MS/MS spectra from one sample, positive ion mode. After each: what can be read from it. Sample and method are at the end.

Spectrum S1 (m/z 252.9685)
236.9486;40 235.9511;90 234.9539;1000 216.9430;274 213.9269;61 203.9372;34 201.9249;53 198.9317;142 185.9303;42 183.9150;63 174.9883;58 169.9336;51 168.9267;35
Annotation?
Likely inorganic or metal-containing ion. Estimated probability 0.80. Retention time: 10 s.

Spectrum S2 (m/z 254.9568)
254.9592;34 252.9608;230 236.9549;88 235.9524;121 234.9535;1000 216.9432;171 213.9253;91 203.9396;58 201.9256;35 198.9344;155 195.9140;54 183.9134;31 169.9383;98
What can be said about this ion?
Likely inorganic or metal-containing ion. Estimated probability 0.80. Retention time: 11 s.

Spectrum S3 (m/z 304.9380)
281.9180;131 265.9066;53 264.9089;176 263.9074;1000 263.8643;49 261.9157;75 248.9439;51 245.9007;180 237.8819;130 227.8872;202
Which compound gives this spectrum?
Likely inorganic or metal-containing ion. Estimated probability 0.80. Retention time: 12 s.

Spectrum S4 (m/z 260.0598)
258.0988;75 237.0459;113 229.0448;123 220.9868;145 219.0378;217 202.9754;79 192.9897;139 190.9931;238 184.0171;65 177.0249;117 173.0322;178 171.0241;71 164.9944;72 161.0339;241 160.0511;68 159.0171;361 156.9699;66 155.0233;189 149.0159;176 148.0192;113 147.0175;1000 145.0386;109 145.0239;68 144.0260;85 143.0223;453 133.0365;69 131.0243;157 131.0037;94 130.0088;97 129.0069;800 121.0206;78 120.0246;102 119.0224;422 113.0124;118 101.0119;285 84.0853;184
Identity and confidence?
Formula candidates: C10H14NO5S+ (71% of fragment height). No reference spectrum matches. Retention time: 18 s.

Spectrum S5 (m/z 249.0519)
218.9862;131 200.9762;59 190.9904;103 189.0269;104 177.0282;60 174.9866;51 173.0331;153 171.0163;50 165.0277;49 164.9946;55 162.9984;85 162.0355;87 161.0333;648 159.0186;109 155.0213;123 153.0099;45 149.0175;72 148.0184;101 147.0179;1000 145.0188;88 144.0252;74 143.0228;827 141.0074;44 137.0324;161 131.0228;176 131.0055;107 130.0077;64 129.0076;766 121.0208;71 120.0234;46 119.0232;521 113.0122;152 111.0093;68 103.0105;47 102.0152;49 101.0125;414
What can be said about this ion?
Likely calcium adduct ion: CaC11H14N2Cl+. Estimated probability 0.58. Retention time: 20 s.

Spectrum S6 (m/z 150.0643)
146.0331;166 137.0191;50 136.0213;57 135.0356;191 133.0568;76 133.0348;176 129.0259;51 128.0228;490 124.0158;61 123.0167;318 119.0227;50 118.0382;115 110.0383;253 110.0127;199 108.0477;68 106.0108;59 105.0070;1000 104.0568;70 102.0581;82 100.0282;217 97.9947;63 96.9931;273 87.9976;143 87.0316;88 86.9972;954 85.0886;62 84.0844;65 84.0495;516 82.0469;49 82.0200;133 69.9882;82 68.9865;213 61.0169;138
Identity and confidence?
Mass differences fit CH4O to 118.0382, C2H7N to 105.0070. No confident formula. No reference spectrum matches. Retention time: 26 s.

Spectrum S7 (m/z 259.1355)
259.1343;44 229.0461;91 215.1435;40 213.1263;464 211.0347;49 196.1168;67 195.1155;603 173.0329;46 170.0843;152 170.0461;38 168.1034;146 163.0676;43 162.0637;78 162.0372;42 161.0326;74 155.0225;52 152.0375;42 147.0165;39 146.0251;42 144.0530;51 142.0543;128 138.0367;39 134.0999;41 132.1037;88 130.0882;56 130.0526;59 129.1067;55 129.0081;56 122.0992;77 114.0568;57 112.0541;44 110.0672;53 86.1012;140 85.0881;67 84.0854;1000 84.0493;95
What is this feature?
No confident formula. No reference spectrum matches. Retention time: 31 s.

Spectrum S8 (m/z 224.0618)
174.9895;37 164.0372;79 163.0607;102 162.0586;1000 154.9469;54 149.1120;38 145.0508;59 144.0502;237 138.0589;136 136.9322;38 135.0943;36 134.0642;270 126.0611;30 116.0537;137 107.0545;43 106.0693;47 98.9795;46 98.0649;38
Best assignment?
Tentative composition C7H14NO5S+. This ion alone may not settle the call. Estimated probability 0.56. Retention time: 41 s.

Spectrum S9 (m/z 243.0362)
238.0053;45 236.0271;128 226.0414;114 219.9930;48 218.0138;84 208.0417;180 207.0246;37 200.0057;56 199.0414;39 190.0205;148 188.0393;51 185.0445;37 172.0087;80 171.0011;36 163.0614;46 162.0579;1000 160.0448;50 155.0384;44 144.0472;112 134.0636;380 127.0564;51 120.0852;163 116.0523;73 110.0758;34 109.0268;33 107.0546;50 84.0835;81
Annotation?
Formula candidates: C10H12ClN2OS+ (49% of fragment height). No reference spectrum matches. Retention time: 55 s.

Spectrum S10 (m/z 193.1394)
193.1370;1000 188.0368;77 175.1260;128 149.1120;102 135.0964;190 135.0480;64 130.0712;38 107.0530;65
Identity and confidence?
Formula candidates: C8H21N2OS+ (65% of fragment height). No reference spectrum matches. Retention time: 59 s.

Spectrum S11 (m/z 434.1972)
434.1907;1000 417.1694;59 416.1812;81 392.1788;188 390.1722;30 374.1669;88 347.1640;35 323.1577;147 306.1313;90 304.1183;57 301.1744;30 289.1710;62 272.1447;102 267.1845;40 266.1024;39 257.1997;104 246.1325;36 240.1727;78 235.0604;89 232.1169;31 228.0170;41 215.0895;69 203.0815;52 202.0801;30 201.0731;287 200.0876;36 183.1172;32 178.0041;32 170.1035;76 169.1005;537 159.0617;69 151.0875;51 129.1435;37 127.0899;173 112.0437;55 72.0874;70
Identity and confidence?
Mass differences fit NH3 to 417.1694, C6H10O5 to 272.1447. No confident formula. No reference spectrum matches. Retention time: 66 s.

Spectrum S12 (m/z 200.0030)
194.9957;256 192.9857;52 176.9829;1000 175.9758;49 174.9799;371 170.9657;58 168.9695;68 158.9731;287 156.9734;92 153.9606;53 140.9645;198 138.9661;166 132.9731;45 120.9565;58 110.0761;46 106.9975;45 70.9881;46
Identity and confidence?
Likely inorganic or metal-containing ion. Estimated probability 0.80. Retention time: 76 s.

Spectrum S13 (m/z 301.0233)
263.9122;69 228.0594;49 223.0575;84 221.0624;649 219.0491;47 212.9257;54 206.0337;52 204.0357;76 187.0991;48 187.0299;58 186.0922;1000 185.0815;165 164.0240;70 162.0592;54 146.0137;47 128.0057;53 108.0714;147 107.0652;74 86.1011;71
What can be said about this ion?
Formula candidates: C12H14ClN2OS2+ (52% of fragment height). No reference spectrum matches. Retention time: 107 s.

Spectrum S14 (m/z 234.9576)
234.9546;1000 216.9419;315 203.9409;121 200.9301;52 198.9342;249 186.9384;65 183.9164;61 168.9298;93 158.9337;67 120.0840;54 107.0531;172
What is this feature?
Likely inorganic or metal-containing ion. A better scan would help confirm this. Estimated probability 0.60. Retention time: 112 s.

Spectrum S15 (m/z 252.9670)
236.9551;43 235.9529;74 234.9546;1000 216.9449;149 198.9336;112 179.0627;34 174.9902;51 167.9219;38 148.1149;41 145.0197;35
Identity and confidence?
Likely inorganic or metal-containing ion. Estimated probability 0.80. Retention time: 113 s.

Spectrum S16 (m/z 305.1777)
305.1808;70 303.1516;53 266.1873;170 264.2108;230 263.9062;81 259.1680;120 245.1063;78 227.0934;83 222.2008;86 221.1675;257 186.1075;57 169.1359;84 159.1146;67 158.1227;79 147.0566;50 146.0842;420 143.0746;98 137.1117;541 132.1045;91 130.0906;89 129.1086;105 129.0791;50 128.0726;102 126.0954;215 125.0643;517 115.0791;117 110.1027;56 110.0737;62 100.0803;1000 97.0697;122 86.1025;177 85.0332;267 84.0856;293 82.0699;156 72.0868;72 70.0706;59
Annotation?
No confident formula. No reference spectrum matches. Retention time: 155 s.

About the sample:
Sample origin: Mus musculus
Acquired on: impact
Study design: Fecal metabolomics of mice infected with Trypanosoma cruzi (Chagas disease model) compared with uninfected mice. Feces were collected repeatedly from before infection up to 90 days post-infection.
Health: Chagas disease (infected)
Method: LC-MS C18 positive ESI, maXis Impact
Material: feces
Latitude and longitude as deposited: 32.84 N, 117.26 W
Infection phase: pre
Treatment: Trypanosoma cruzi infection (CL+Luc)
Extract: 50% methanol
Time: day 0 post-infection
Repository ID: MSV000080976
